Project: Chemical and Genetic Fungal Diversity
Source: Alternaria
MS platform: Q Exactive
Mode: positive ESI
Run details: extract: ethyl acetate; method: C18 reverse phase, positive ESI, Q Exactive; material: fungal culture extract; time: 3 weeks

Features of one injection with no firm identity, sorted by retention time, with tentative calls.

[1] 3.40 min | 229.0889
57.0337; 48 = C3H5O+ | 93.0697; 41 = C7H9+ | 107.0489; 31 | 107.0854; 34 | 109.1010; 43 = C8H13+ | 117.0696; 43 = C9H9+ | 121.0646; 97 = C8H9O+ | 135.0802; 119 = C9H11O+ (loss of C2H6O2S) | 145.0645; 42 = C10H9O+ (loss of CH8O2S) | 163.0750; 999 = C10H11O2+ (loss of CH6OS) | 164.0784; 62 | 181.0855; 922 = C10H13O3+ (loss of CH4S) | 182.0890; 56 | 229.0888; 403 = C11H17O3S+ (precursor)
Annotation: C11H17O3S+; most likely C11H16O3S as [M+H]+. No structure assigned.

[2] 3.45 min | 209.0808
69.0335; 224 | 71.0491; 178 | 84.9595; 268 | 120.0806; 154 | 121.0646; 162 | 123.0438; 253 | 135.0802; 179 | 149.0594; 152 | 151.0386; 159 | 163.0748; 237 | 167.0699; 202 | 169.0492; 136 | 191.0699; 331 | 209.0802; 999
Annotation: Neutral losses: H2O to 191.0699, C2H2O to 167.0699, CH2O2 to 163.0748, C2H2O3 to 135.0802. By mass alone: 169.0492 C8H9O4+, 135.0802 C9H11O+, 123.0438 C7H7O2+, 121.0646 C8H9O+, 71.0491 C4H7O+, 69.0335 C4H5O+. No formula scored well. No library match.

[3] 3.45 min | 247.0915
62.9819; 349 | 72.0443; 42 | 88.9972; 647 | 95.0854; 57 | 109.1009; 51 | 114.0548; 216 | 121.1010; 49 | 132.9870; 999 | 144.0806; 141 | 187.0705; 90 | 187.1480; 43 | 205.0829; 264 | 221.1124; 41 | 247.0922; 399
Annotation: By mass alone: 144.0806 C10H10N+, 114.0548 C5H8NO2+, 95.0854 C7H11+. No formula scored well. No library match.

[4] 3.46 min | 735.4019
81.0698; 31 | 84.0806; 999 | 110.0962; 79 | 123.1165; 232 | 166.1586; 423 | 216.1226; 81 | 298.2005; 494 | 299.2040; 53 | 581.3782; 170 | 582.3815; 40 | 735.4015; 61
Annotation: By mass alone: 166.1586 C11H20N+, 123.1165 C9H15+, 110.0962 C7H12N+, 84.0806 C5H10N+. Often a marker: 84.0806 (lysine or pipecolate immonium); isomers are possible. No formula scored well. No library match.

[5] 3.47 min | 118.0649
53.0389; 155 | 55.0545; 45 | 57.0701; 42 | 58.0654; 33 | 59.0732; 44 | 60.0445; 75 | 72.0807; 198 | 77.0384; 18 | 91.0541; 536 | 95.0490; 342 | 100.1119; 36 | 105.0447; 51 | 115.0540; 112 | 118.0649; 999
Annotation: The ion is C8H8N+. This scan alone may not settle the call.

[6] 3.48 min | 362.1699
86.0963; 208 = C5H12N+ | 128.1068; 377 = C7H14NO+ | 135.0438; 93 = C8H7O2+ | 155.1176; 61 = C8H15N2O+ | 190.0496; 999 = C10H8NO3+ | 191.0531; 66 | 207.0762; 122 = C10H11N2O3+ | 362.1665; 48 = C18H24N3O5+ (precursor)
Annotation: Best ion formula, uncertain: C18H24N3O5+.

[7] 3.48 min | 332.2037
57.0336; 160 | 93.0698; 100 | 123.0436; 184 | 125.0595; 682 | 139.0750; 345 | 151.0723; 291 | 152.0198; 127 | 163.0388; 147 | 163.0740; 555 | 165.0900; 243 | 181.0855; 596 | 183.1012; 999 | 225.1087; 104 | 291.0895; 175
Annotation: By mass alone: 125.0595 C7H9O2+, 123.0436 C7H7O2+, 93.0698 C7H9+, 57.0336 C3H5O+. No formula scored well. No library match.

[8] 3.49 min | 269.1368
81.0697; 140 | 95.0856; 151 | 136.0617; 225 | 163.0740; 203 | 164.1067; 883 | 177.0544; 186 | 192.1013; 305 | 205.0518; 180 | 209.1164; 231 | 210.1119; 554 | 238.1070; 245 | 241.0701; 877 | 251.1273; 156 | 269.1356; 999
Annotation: Neutral losses: H2O to 251.1273, C2H4O2 to 209.1164. By mass alone: 164.1067 C10H14NO+, 136.0617 C5H6N5+, 95.0856 C7H11+, 81.0697 C6H9+. Often a marker: 136.0617 (protonated adenine); isomers are possible. No formula scored well. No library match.

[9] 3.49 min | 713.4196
81.0697; 108 = C6H9+ | 84.0806; 295 = C5H10N+ | 102.0911; 79 = C5H12NO+ | 115.0387; 90 = C5H7O3+ | 123.1166; 326 = C9H15+ | 159.0648; 229 = C7H11O4+ | 166.1587; 85 = C11H20N+ | 202.1070; 76 = C9H16NO4+ | 216.1226; 999 = C10H18NO4+ | 242.1381; 62 = C12H20NO4+ | 285.1803; 76 = C14H25N2O4+ | 298.2005; 274 = C16H28NO4+ | 499.2999; 84 = C25H43N2O8+ | 713.4193; 158 = C36H61N2O12+ (precursor)
Annotation: Best ion formula, uncertain: C36H61N2O12+.

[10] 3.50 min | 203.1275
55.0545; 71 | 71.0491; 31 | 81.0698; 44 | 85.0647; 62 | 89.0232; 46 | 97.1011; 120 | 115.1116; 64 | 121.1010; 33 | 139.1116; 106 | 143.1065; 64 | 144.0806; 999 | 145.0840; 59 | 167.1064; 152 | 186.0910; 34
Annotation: C10H19O4+; most likely C10H18O4 as [M+H]+. No structure assigned. Much of the strong signal is not assigned to this ion.

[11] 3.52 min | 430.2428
81.0697; 79 = C6H9+ | 84.0806; 65 = C5H10N+ tetrahydropyridinium (piperidine type) | 102.0912; 66 = C5H12NO+ | 115.0388; 117 = C5H7O3+ (piece *C(=O)CCC(=O)OC) | 123.1166; 287 = C9H15+ | 159.0648; 245 = C7H11O4+ (piece *CCOC(=O)CCC(=O)OC) | 170.1172; 44 = C9H16NO2+ | 176.0914; 47 = C7H14NO4+ | 214.1070; 139 = C10H16NO4+ | 216.1226; 999 = C10H18NO4+ | 217.1264; 57 | 242.1381; 43 = C12H20NO4+ | 412.2829; 83 | 430.2429; 255 = C21H36NO8+ (precursor)
Annotation: [M+H]+ of C21H35NO8, probably COC(=O)CCC(=O)OCCN1C(C)(C)CC(OC(=O)CCC(=O)OC)CC1(C)C.
Possible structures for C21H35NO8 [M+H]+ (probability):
COC(=O)CCC(=O)OCCN1C(C)(C)CC(OC(=O)CCC(=O)OC)CC1(C)C (0.76)
none of these (0.24)

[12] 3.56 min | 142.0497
55.0545; 182 = C4H7+ (loss of C2HNO3) | 81.0699; 92 | 85.0646; 111 | 95.0853; 95 | 97.0282; 157 = C5H5O2+ (loss of CH3NO) | 97.0647; 123 | 97.1011; 230 | 100.0392; 176 = C4H6NO2+ (loss of C2H2O) | 100.1119; 95 | 115.0388; 188 = C5H7O3+ (loss of HCN) | 120.0234; 136 | 124.0390; 85 = C6H6NO2+ (loss of H2O) | 125.0231; 318 = C6H5O3+ (loss of NH3) | 142.0496; 999 = C6H8NO3+ (precursor)
Annotation: Best ion formula, uncertain: C6H8NO3+. This scan alone may not settle the call.

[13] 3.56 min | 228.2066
67.0542; 37 | 72.0807; 999 = C4H10N+ | 109.1011; 106 = C8H13+ | 139.0748; 38 | 156.1381; 714 = C9H18NO+ (loss of C3H8N2) | 157.1409; 34 | 163.0749; 184 | 167.0696; 44 | 168.0736; 42 | 181.0854; 197 | 181.9502; 43 | 183.1489; 789 = C10H19N2O+ (loss of C2H7N) | 209.1167; 72 | 210.1216; 87
Annotation: The ion is C12H26N3O+. This scan alone may not settle the call.

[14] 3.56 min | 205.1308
113.9636; 18 | 119.0851; 18 | 165.0906; 71 | 177.0906; 38 | 178.1199; 557 = C9H17NNaO+ (loss of HCN) | 179.1236; 22 | 188.0338; 125 | 205.1309; 999 = C10H18N2NaO+ (precursor)
Annotation: The ion is C10H18N2NaO+. This scan alone may not settle the call.

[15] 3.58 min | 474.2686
81.0698; 53 = C6H9+ | 84.0806; 76 = C5H10N+ | 99.0439; 167 = C5H7O2+ | 102.0912; 66 = C5H12NO+ | 115.0388; 73 = C5H7O3+ | 116.1067; 46 = C6H14NO+ | 123.1166; 130 = C9H15+ | 159.0649; 886 = C7H11O4+ | 160.0679; 40 | 176.0913; 112 = C7H14NO4+ | 216.1227; 999 = C10H18NO4+ | 217.1259; 59 | 474.2688; 372 = C23H40NO9+ (precursor)
Annotation: Best ion formula, uncertain: C23H40NO9+. This scan alone may not settle the call.

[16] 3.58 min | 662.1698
219.0647; 186 = C12H11O4+ | 243.0648; 95 = C14H11O4+ | 245.0440; 49 = C13H9O5+ | 261.0753; 999 = C14H13O5+ | 262.0786; 86 | 263.0545; 281 = C13H11O6+ | 269.0441; 112 = C15H9O5+ | 287.0544; 55 = C15H11O6+ | 305.0648; 951 = C15H13O7+ | 306.0686; 83 | 323.0754; 646 = C15H15O8+ | 324.0788; 59
Annotation: C30H32NO16+; most likely C15H14O8 as [2M+NH4]+. No structure assigned. Another ion of the same compound would help confirm this.

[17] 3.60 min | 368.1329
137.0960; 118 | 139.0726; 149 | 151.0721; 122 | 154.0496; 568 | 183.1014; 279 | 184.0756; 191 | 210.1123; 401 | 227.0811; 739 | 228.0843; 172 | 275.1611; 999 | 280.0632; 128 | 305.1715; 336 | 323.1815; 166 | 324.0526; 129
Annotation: Best ion formula, uncertain: C17H22NO8+. This scan alone may not settle the call.

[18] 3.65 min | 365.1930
95.0490; 42 = C6H7O+ | 123.0438; 466 = C7H7O2+ | 125.0596; 40 | 139.0725; 476 = C6H12NaO2+ | 151.0728; 50 = C7H12NaO2+ | 153.0881; 999 = C7H14NaO2+ | 165.0907; 136 = C10H13O2+ | 181.0853; 35 | 183.0997; 640 = C8H16NaO3+ | 189.1637; 36 | 220.0685; 44 | 262.0786; 67 | 329.2108; 59 | 347.2212; 36
Annotation: Best ion formula, uncertain: C18H30NaO6+. This scan alone may not settle the call.

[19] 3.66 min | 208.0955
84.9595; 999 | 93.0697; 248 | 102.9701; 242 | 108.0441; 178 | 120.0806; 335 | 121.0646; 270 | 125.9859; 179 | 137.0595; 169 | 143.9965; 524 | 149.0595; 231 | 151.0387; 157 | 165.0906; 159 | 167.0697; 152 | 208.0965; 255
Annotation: Best ion formula, uncertain: C11H14NO3+. This scan alone may not settle the call.

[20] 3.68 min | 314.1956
123.0438; 657 = C7H7O2+ | 165.0908; 85 = C10H13O2+ | 183.1014; 209 = C10H15O3+ | 197.1282; 95 | 207.1009; 90 | 209.1167; 159 = C12H17O3+ | 220.0853; 164 | 225.1112; 140 = C12H17O4+ (loss of C4H11NO) | 239.0585; 102 | 251.1275; 140 = C14H19O4+ (loss of C2H9NO) | 257.0690; 247 | 269.1379; 999 = C14H21O5+ (loss of C2H7N) | 270.1421; 87 | 293.1214; 177
Annotation: Best ion formula, uncertain: C16H28NO5+.
Possible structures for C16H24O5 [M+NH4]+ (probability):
COC1C2(CC2=O)OCCC1(O)C1(C)OC1CC=C(C)C (0.05)
CC=CC(C)C1OC1(C)C1(O)C(OC)C(=O)CCC12CO2 (0.04)
Ovalicine subst., COC1C(=O)CCC2(CO2)C1(O)C1(C)OC1CC=C(C)C (0.04)
none of these (0.87)

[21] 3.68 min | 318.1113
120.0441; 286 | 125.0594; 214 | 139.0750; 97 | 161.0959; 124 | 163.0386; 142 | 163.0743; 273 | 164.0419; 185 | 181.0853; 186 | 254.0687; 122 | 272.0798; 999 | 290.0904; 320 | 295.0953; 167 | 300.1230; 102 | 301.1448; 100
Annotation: By mass alone: 125.0594 C7H9O2+. No formula scored well. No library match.

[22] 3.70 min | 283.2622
57.0701; 729 = C4H9+ | 69.0698; 713 = C5H9+ | 71.0854; 653 = C5H11+ | 81.0697; 553 = C6H9+ | 83.0853; 718 = C6H11+ | 95.0853; 531 = C7H11+ | 97.1010; 601 = C7H13+ | 135.1166; 439 = C10H15+ | 137.0593; 412 | 139.0387; 555 | 229.1221; 547 | 242.0760; 999 | 247.2415; 434 = C18H31+ (loss of 2 H2O) | 260.0865; 643
Annotation: The ion is C18H35O2+.

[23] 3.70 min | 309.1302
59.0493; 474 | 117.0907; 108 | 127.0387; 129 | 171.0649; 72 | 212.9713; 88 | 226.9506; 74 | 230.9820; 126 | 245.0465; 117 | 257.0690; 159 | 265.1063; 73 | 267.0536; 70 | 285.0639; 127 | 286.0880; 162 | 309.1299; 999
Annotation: Best ion formula, uncertain: C14H22NaO6+. Another ion of the same compound would help confirm this.

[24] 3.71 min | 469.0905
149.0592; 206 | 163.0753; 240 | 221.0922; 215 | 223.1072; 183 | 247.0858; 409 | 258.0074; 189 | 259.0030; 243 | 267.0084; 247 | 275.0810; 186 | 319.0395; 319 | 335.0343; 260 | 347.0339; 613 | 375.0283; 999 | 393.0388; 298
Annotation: Reads as metal adduct ion.

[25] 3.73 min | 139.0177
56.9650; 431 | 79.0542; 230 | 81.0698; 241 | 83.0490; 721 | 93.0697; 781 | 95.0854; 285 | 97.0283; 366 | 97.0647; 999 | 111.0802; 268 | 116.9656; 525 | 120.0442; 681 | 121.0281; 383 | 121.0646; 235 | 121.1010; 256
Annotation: No formula scored well. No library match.

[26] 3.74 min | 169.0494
79.0541; 162 = C6H7+ (loss of C2H2O4) | 81.0697; 71 = C6H9+ (loss of C2O4) | 95.0489; 53 = C6H7O+ (loss of C2H2O3) | 105.0697; 56 | 107.0490; 49 = C7H7O+ (loss of CH2O3) | 107.0853; 89 | 109.0282; 67 = C6H5O2+ (loss of C2H4O2) | 109.1010; 177 | 123.0438; 269 = C7H7O2+ (loss of CH2O2) | 123.0801; 41 | 133.1009; 292 | 151.0386; 113 = C8H7O3+ (loss of H2O) | 151.1114; 164 | 169.0491; 999 = C8H9O4+ (precursor)
Annotation: C8H9O4+; most likely C8H8O4 as [M+H]+. No structure assigned.
Possible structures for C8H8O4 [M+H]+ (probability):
Norcantharidin, O=C1OC(=O)C2C3CCC(O3)C12 (0.13)
none of these (0.87)

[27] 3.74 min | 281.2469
55.0545; 316 = C4H7+ | 67.0542; 329 = C5H7+ | 69.0699; 887 = C5H9+ | 81.0698; 658 = C6H9+ | 83.0854; 860 = C6H11+ | 95.0854; 627 = C7H11+ | 97.1011; 852 = C7H13+ | 109.1010; 466 = C8H13+ | 111.1165; 375 = C8H15+ | 133.1008; 377 = C10H13+ | 147.1164; 370 = C11H15+ | 245.2259; 576 = C18H29+ (loss of 2 H2O) | 258.0913; 999 | 263.2365; 415 = C18H31O+ (loss of H2O)
Annotation: The ion is C18H33O2+. Likely class: Fatty Acyls.

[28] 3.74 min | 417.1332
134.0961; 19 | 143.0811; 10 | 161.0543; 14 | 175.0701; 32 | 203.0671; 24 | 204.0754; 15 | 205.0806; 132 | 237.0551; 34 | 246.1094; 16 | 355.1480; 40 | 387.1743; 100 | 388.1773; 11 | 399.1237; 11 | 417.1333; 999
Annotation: Best ion formula, uncertain: C20H26NaO6S+. Another ion of the same compound would help confirm this.

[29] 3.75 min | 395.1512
57.0337; 124 = C3H5O+ | 93.0698; 106 = C7H9+ | 97.0646; 45 = C6H9O+ | 121.0646; 74 = C8H9O+ | 125.0595; 999 = C7H9O2+ | 135.0803; 61 = C9H11O+ | 139.0751; 420 = C8H11O2+ | 151.0726; 51 | 163.0750; 372 = C10H11O2+ | 165.0883; 45 | 181.0856; 467 = C10H13O3+ | 197.0630; 80 = C10H13O2S+ | 215.0732; 303 = C10H15O3S+ | 395.1521; 230 = C20H27O6S+ (precursor)
Annotation: Best ion formula, uncertain: C20H27O6S+. Another ion of the same compound would help confirm this.
